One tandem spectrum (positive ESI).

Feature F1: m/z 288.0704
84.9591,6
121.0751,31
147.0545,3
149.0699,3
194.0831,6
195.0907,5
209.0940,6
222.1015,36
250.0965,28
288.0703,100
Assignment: [M+H]+ of C15H12ClN3O; best candidate, uncertain: 7-Aminoclonazepam, Nc1ccc2c(c1)C(c1ccccc1Cl)=NCC(=O)N2. Likely class: Benzodiazepines. What was isolated is the M+2 isotope of that ion. tR 517 s.

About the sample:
Organism or sample type: Homo sapiens
Mass spectrometer: Orbitrap Fusion Lumos
Preparation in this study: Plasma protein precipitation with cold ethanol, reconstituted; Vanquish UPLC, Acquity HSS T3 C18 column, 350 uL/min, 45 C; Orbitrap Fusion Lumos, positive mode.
Sample metadata: material: plasma (NIST SRM 1950); method: C18 HSS T3, positive mode; extract: cold ethanol protein precipitation
Data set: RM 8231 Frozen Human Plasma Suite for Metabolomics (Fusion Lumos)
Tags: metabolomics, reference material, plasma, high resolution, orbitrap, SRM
